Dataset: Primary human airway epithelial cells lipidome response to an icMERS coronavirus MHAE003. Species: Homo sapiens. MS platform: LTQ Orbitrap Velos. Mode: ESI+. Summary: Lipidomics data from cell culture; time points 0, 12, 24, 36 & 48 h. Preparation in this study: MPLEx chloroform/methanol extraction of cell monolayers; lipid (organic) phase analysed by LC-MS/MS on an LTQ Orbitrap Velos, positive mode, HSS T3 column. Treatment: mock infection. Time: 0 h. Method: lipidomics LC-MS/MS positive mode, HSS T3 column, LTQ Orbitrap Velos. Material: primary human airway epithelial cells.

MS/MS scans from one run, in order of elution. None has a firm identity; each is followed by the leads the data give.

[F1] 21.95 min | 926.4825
- top [> 60 %]: 191.1065 [C12H15O2+]	135.0804 [C9H11O+]
- high [25–60 %]: 173.0959 [C12H13O+]
- mid [5–25 %]: 475.2473 [C30H35O5+]	457.2367 [C30H33O4+]	419.2211 [C27H31O4+]	325.1796 [C21H25O3+]	323.1640 [C21H23O3+]	161.0959 [C11H13O+]	147.0802 [C10H11O+]	133.0648 [C9H9O+]	107.0492 [C7H7O+]
Assignment: [M+NH4]+ of C57H64O10; best candidate, uncertain: CC(C)(c1ccc(OCC(O)COc2ccc(C(C)(C)c3ccc(OCC4CO4)cc3)cc2)cc1)c1ccc(OCC(O)COc2ccc(C(C)(C)c3ccc(OCC4CO4)cc3)cc2)cc1. Likely class: Benzene and substituted derivatives. Confidence 0.65.
Chance of each structure for C57H64O10 [M+NH4]+: 0.65 CC(C)(c1ccc(OCC(O)COc2ccc(C(C)(C)c3ccc(OCC4CO4)cc3)cc2)cc1)c1ccc(OCC(O)COc2ccc(C(C)(C)c3ccc(OCC4CO4)cc3)cc2)cc1; 0.35 not listed

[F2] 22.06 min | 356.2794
- top [> 60 %]: 313.3300	123.1167 [C9H15+]	109.1012 [C8H13+]	95.0856 [C7H11+]
- high [25–60 %]: 338.3388	286.0097	165.1632 [C12H21+]	111.0807 [C7H11O+]	103.0753 [C5H11O2+]	97.1012 [C7H13+]
- mid [5–25 %]: 338.3163	310.3101	300.1769	285.0102	226.8475	219.1869	198.0555	172.8708	154.0470	137.1331 [C10H17+]	136.1111 [C9H14N+]	135.0801 [C9H11O+]	127.0763 [C7H11O2+]	110.1046	104.0783	100.0762 [C5H10NO+]
Assignment: Best ion formula, uncertain: C20H38NO4+. A better scan would help confirm this. Confidence 0.79.

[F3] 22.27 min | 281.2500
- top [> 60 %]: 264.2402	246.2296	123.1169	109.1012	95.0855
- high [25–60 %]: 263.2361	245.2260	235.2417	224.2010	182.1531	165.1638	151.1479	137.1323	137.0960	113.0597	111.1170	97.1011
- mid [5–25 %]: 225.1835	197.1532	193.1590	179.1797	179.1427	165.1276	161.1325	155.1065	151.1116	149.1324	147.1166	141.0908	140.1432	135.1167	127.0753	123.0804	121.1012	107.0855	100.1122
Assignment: Formula: undetermined. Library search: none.

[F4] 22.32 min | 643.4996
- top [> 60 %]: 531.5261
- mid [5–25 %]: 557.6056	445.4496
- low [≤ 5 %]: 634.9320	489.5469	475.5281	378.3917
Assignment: Likely inorganic or metal-containing ion. A better scan would help confirm this. Confidence 0.78.

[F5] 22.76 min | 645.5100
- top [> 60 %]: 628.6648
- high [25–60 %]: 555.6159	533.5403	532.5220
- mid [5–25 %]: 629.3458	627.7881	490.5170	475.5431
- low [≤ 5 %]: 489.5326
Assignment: Likely inorganic or metal-containing ion. Confidence 0.65.

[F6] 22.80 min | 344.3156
- top [> 60 %]: 106.0863 [C4H12NO2+]
- high [25–60 %]: 344.3159 [C20H42NO3+ precursor]	283.2631 [C18H35O2+ (loss of C2H7NO)]
- low [≤ 5 %]: 326.3051 [C20H40NO2+ (loss of H2O)]
Assignment: Likely N,N-bis(2-hydroxyethyl)hexadecanamide, CCCCCCCCCCCCCCCC(=O)N(CCO)CCO or a close isomer (C20H41NO3, [M+H]+). Likely class: Fatty Acyls. Confidence 0.77.
Chance of each structure for C20H41NO3 [M+H]+: 0.77 N,N-bis(2-hydroxyethyl)hexadecanamide, CCCCCCCCCCCCCCCC(=O)N(CCO)CCO; 0.23 not listed

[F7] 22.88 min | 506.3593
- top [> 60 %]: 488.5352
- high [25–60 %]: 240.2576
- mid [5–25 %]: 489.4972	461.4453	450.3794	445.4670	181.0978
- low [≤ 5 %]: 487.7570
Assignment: Best ion formula, uncertain: C26H53NO6P+.

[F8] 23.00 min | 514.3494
- top [> 60 %]: 229.0468 [C6H14O7P+]	155.0102 [C3H8O5P+]
- high [25–60 %]: 193.0258 [C6H10O5P+]	149.0807 [C6H13O4+]	142.0262	136.9996 [C3H6O4P+]	131.0701 [C6H11O3+]	98.9842 [H4O4P+]
- mid [5–25 %]: 471.3094 [C22H48O8P+ (loss of C2H5N)]	453.2943	299.2950 [C19H39O2+]	247.0574 [C6H16O8P+]	211.0363 [C6H12O6P+]	181.0260 [C5H10O5P+]	133.0859 [C6H13O3+]	115.0753 [C6H11O2+]	113.0597 [C6H9O2+]	111.1160 [C8H15+]	109.1006 [C8H13+]	101.0595 [C5H9O2+]	97.1008 [C7H13+]	93.0545 [C3H9O3+]
- low [≤ 5 %]: 173.0205 [C3H10O6P+]
Assignment: Best ion formula, uncertain: C24H53NO8P+. Confidence 0.77.

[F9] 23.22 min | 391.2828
- top [> 60 %]: 123.1168 [C9H15+]	109.1012 [C8H13+]
- high [25–60 %]: 151.1479 [C11H19+]	137.1323 [C10H17+]	125.0960 [C8H13O+]	111.1168 [C8H15+]	97.1012 [C7H13+]	97.0649 [C6H9O+]	95.0856 [C7H11+]
- mid [5–25 %]: 306.1808	293.3032	292.2996	193.1949 [C14H25+]	191.1794 [C14H23+]	179.1792 [C13H23+]	177.1635 [C13H21+]	167.1428 [C11H19O+]	165.1636 [C12H21+]	163.1479 [C12H19+]	149.1324 [C11H17+]	149.0598 [C9H9O2+]	149.0231 [C8H5O3+]	135.1167 [C10H15+]	133.1012 [C10H13+]	127.1116 [C8H15O+]	125.1323 [C9H17+]	123.0804 [C8H11O+]	121.1011 [C9H13+]	119.0855 [C9H11+]	107.0855 [C8H11+]
- low [≤ 5 %]: 373.3444	139.1118 [C9H15O+]	93.0699 [C7H9+]
Assignment: Likely formula C24H38O4 ([M+H]+, ion C24H39O4+). Confidence 0.78.

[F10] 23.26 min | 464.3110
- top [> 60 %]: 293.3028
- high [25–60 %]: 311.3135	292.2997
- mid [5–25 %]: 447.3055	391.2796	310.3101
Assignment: Composition C23H47NO6P+; not identified further.

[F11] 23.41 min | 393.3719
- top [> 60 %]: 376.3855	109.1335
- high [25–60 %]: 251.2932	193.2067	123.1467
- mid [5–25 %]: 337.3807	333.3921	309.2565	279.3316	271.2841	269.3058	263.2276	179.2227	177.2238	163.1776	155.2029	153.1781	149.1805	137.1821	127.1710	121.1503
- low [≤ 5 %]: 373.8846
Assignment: Best ion formula, uncertain: C26H49O2+. A better scan would help confirm this. Much of the strong signal is not assigned to this ion.

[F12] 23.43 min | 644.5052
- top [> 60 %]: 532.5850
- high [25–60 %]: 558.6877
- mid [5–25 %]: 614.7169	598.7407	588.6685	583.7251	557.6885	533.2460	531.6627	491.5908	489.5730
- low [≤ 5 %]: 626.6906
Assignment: Likely inorganic or metal-containing ion. Confidence 0.65.

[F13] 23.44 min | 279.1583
- top [> 60 %]: 149.0231 [C8H5O3+]
Assignment: Tentatively Dibutyl phthalate, CCCCOC(=O)c1ccccc1C(=O)OCCCC or a related isomer (C16H22O4, [M+H]+). Likely class: Benzene and substituted derivatives. Confidence 0.51.
Chance of each structure for C16H22O4 [M+H]+: 0.51 Dibutyl phthalate, CCCCOC(=O)c1ccccc1C(=O)OCCCC; 0.07 Diisobutyl phthalate, CC(C)COC(=O)c1ccccc1C(=O)OCC(C)C; 0.05 MEHP, CCCCC(CC)COC(=O)c1ccccc1C(=O)O; 0.37 not listed

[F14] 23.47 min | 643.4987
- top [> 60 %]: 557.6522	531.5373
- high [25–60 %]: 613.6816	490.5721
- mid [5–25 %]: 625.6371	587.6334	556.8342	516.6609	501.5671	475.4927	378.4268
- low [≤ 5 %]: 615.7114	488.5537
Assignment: Likely inorganic or metal-containing ion. Confidence 0.65.

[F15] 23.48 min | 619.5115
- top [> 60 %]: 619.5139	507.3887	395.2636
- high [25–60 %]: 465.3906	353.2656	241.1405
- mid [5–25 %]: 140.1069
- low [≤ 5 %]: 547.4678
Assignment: Likely inorganic or metal-containing ion. A better scan would help confirm this. Confidence 0.78.
